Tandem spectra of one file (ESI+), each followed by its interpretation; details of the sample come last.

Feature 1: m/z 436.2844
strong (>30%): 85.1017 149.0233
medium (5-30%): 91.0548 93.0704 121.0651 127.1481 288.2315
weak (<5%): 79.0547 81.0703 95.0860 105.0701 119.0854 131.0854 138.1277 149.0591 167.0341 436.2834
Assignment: Ranked ion formulas (unconfirmed): C28H38NO3+ (score 0.60, explains 96%); C21H43NO6P+ (score 0.35, explains 100%). Top candidate: [M+H]+ of C28H37NO3. Under C28H38NO3+: fragments: 288.2315 C19H30NO+, 149.0591 C9H9O2+, 149.0233 C8H5O3+, 131.0854 C10H11+, 127.1481 C9H19+, 121.0651 C8H9O+, 95.0860 C7H11+, 93.0704 C7H9+, 91.0548 C7H7+, 85.1017 C6H13+, 81.0703 C6H9+, 79.0547 C6H7+. RT 6.4 min.

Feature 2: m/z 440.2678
strong (>30%): 180.9801 [C4H5O6S+] 198.9906 [C4H7O7S+]
medium (5-30%): 99.0081 [C4H3O3+] 101.0237 [C4H5O3+] 304.6858
weak (<5%): 113.1325 [C8H17+] 117.0185 [C4H5O4+]
Assignment: [M+NH4]+ of C20H38O7S; probably Docusate, CCCCC(CC)COC(=O)CC(C(=O)OCC(CC)CCCC)S(=O)(=O)O or a near isomer. Confidence 0.90. RT 6.3 min.
Candidates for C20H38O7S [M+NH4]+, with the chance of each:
Docusate, CCCCC(CC)COC(=O)CC(C(=O)OCC(CC)CCCC)S(=O)(=O)O: 0.33
1,4-di(octan-3-yloxy)-1,4-dioxobutane-2-sulfonic acid, CCCCCC(CC)OC(=O)CC(C(=O)OC(CC)CCCCC)S(=O)(=O)O: 0.04
1,4-dioctoxy-1,4-dioxobutane-2-sulfonic acid, CCCCCCCCOC(=O)CC(C(=O)OCCCCCCCC)S(=O)(=O)O: 0.03
something else: 0.60

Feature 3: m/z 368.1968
strong (>30%): 130.0651 [C9H8N+] 368.1967 [C21H26N3O3+ precursor]
medium (5-30%): 109.0765 [C6H9N2+] 137.0709 [C7H9N2O+] 144.0807 [C10H10N+] 151.1230 [C9H15N2+] 156.0802 [C11H10N+] 163.1222 [C10H15N2+] 172.0757 [C11H10NO+] 179.1181 [C10H15N2O+] 180.1254 181.1339 [C10H17N2O+] 209.1076 [C14H13N2+] 223.1442 [C12H19N2O2+] 251.1403 [C13H19N2O3+] 269.1278 [C16H17N2O2+ loss of C5H9NO] 304.6915 304.7263 340.2020 [C20H26N3O2+ loss of CO] 350.1866 [C21H24N3O2+ loss of H2O]
weak (<5%): 98.9844 225.1386 [C15H17N2+]
Assignment: Best ion formula, uncertain: C21H26N3O3+. Confidence 0.77. RT 6.1 min.

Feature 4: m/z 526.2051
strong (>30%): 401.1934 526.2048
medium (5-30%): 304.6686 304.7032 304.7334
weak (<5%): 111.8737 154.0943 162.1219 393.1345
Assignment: Best ion formula, uncertain: C26H33NNaO9+. This ion alone may not settle the call. Confidence 0.69. RT 6.2 min.

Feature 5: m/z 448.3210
strong (>30%): 79.0548 [C6H7+] 81.0705 [C6H9+] 85.1017 [C6H13+] 91.0546 [C7H7+] 93.0703 [C7H9+] 95.0861 [C7H11+] 105.0701 [C8H9+] 107.0858 [C8H11+] 119.0856 [C9H11+] 121.0647 [C8H9O+] 121.1015 [C9H13+] 131.0856 [C10H11+] 138.1275 [C9H16N+] 143.0853 [C11H11+] 145.1010 [C11H13+] 147.0805 [C10H11O+] 149.0231 149.0957 [C10H13O+] 150.0265 157.1008 [C12H13+] 300.2314 [C20H30NO+] 448.3198 [C30H42NO2+ precursor]
Assignment: Best ion formula, uncertain: C30H42NO2+. Confidence 0.55. RT 6.8 min.

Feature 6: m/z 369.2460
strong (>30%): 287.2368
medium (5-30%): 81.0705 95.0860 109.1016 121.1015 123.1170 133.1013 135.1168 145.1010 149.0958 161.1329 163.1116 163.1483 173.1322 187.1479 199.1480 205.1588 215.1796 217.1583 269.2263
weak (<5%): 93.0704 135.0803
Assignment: Ranked ion formulas (unconfirmed): C21H37O3S+ (score 0.26, explains 100%); C24H33O3+ (score 0.11, explains 100%). RT 6.7 min.

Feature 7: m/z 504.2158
strong (>30%): 121.1013 [C9H13+] 139.0389 [C7H7O3+] 162.0527 171.0650 [C8H11O4+]
medium (5-30%): 95.0857 [C7H11+] 100.0396 [C4H6NO2+] 101.0600 [C5H9O2+] 111.0443 [C6H7O2+] 144.0291 [C5H6NO4+] 204.1016 [C12H14NO2+] 207.0657 [C11H11O4+] 216.1000 242.1163 [C15H16NO2+] 244.1318 262.1430 [C15H20NO3+] 272.1278 [C16H18NO3+] 290.1389 [C16H20NO4+] 304.7083 310.1779 352.1877 428.1709 [C23H26NO7+ loss of C3H8O2] 472.1933 [C25H30NO8+ loss of CH4O]
Assignment: Best ion formula, uncertain: C26H34NO9+. Confidence 0.71. RT 6.1 min.
Candidates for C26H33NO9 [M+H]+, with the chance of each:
Antibiotic BU-2313 B, COC(=O)C1C(C)OC2(C)CC(=O)C3OC12OC(C(C)C=C(C)C=CC(O)=C1C(=O)CNC1=O)C3C: 0.17
COC(=O)C1C(C)OC2C(C)C(=O)C3OC21OC(C(C)C=C(C)C=CC(O)=C1C(=O)CNC1=O)C3C: 0.15
COC(=O)C(C)C1OC12CC(=O)C1OC2(C)OC(C(C)C=C(C)C=CC(=O)C2=C(O)NCC2=O)C1C: 0.05
something else: 0.63

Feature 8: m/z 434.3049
strong (>30%): 81.0705 [C6H9+] 93.0703 [C7H9+] 105.0701 [C8H9+] 107.0860 [C8H11+] 119.0855 [C9H11+] 131.0854 [C10H11+] 138.1277 [C9H16N+] 143.0854 [C11H11+] 434.3045 [C29H40NO2+ precursor]
medium (5-30%): 79.0548 [C6H7+] 91.0546 [C7H7+] 95.0860 [C7H11+] 133.0647 [C9H9O+] 133.1011 [C10H13+] 135.0806 [C9H11O+] 145.1009 [C11H13+] 157.1010 [C12H13+] 169.1010 [C13H13+] 178.1591 [C12H20N+] 183.1172 [C14H15+] 209.1333 [C16H17+] 416.2948 [C29H38NO+ loss of H2O]
Assignment: Best ion formula, uncertain: C29H40NO2+. Confidence 0.61. RT 6.8 min.

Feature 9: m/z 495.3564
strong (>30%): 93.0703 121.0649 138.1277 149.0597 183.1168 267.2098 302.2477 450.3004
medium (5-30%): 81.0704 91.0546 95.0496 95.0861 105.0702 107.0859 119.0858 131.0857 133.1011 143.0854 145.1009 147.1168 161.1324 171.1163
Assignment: Ranked ion formulas (unconfirmed): C31H47N2O3+ (score 0.11, explains 100%). Mass differences fit C2H7N to 450.3004. RT 6.5 min.

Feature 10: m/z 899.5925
strong (>30%): 93.0703 [C7H9+] 105.0704 [C8H9+] 121.0650 [C8H9O+] 131.0857 [C10H11+] 133.1012 [C10H13+] 138.1278 [C9H16N+] 149.0597 [C9H9O2+] 267.2104 302.2476 [C20H32NO+] 432.2884 450.3005 [C29H40NO3+]
medium (5-30%): 81.0705 [C6H9+] 91.0547 [C7H7+] 95.0861 [C7H11+] 119.0856 [C9H11+] 121.1013 [C9H13+] 145.1013 [C11H13+] 147.1166 [C11H15+] 159.1169 [C12H15+] 171.1166 [C13H15+] 183.1168 [C14H15+] 284.2366 [C20H30N+]
Assignment: Best ion formula, uncertain: C58H79N2O6+. This ion alone may not settle the call. Confidence 0.86. RT 6.5 min.

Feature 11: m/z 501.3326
strong (>30%): 126.0220 [C2H8NO3S+] 466.2981 [C26H44NO4S+ loss of H2O + NH3]
medium (5-30%): 323.2734 341.2833
weak (<5%): 95.0859 135.1171 [C10H15+] 149.1328 175.1484 304.6800
Assignment: Likely Taurolithocholic acid, CC(CCC(=O)NCCS(=O)(=O)O)C1CCC2C3CCC4CC(O)CCC4(C)C3CCC12C (C26H45NO5S, [M+NH4]+). Likely class: Steroids and steroid derivatives. Confidence 0.73. RT 6.5 min.
Candidates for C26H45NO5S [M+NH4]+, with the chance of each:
Taurolithocholic acid, CC(CCC(=O)NCCS(=O)(=O)O)C1CCC2C3CCC4CC(O)CCC4(C)C3CCC12C: 0.73
something else: 0.27

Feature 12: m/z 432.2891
strong (>30%): 93.0704 [C7H9+] 119.0858 [C9H11+] 121.0649 [C8H9O+] 267.2106 [C20H27+] 432.2894 [C29H38NO2+ precursor]
medium (5-30%): 79.0550 [C6H7+] 89.0602 91.0547 [C7H7+] 105.0701 [C8H9+] 107.0858 [C8H11+] 121.1014 [C9H13+] 131.0854 [C10H11+] 133.0647 [C9H9O+] 133.1014 [C10H13+] 135.0804 [C9H11O+] 138.1276 [C9H16N+] 143.0856 [C11H11+] 145.1010 [C11H13+] 147.1169 [C11H15+] 149.0597 [C9H9O2+] 159.1166 [C12H15+] 183.1171 [C14H15+]
Assignment: Best ion formula, uncertain: C29H38NO2+. Confidence 0.79. RT 6.5 min.

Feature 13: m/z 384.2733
strong (>30%): 96.0448 [C5H6NO+] 142.0498 [C6H8NO3+] 160.0603 [C6H10NO4+]
medium (5-30%): 95.0862 [C7H11+] 114.0552 [C5H8NO2+] 307.2449
weak (<5%): 81.0704 [C6H9+] 143.0338 [C6H7O4+]
Assignment: Ion C21H38NO5+, likely [M+H]+ of C21H37NO5; structure open. Confidence 0.71. RT 6.8 min.

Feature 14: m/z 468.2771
strong (>30%): 130.0499 [C5H8NO3+]
medium (5-30%): 84.0449 [C4H6NO+] 121.1013 [C9H13+] 122.0271 [C3H8NO2S+] 123.1169 [C9H15+] 164.0375 [C5H10NO3S+] 187.1480 [C14H19+] 269.2261 [C20H29+] 287.2367 [C20H31O+] 468.2776 [C25H42NO5S+ precursor]
weak (<5%): 88.0398 [C3H6NO2+] 95.0859 [C7H11+] 107.0857 109.1014 [C8H13+] 149.0960 159.1171 162.0219 173.1321 199.1480 [C15H19+] 205.1586 [C14H21O+] 213.1640 321.2248
Assignment: Best ion formula, uncertain: C25H42NO5S+. Confidence 0.70. RT 6.6 min.
Candidates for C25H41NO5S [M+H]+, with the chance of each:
Cyslabdan, C=CC(C)=CCC1C2(C)CCCC(C)(C)C2CC(O)C1(O)CSCC(NC(C)=O)C(=O)O: 0.40
something else: 0.60

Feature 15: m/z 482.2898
strong (>30%): 93.0704 [C7H9+] 105.0702 [C8H9+] 121.0649 [C8H9O+] 138.1277 [C9H16N+] 147.1167 [C11H15+] 149.0597 [C9H9O2+] 151.0753 [C9H11O2+]
medium (5-30%): 79.0547 [C6H7+] 81.0705 [C6H9+] 91.0546 [C7H7+] 95.0496 [C6H7O+] 95.0859 [C7H11+] 119.0857 [C9H11+] 123.0806 [C8H11O+] 133.0647 [C9H9O+] 147.0806 [C10H11O+] 166.0873 [C9H12NO2+] 182.1539 [C11H20NO+] 190.1221 [C12H16NO+] 286.1805 [C18H24NO2+] 330.2060 [C20H28NO3+] 331.2135
Assignment: Best ion formula, uncertain: C29H40NO5+. Confidence 0.70. RT 6.2 min.

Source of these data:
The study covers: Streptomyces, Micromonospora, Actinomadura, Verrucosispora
Instrument: Q Exactive
Medium: medium A1
Strain: PTE-026
Extract: ethyl acetate
Method: Q Exactive, C18, positive mode
Time: 7 days
Material: bacterial culture crude extract
Data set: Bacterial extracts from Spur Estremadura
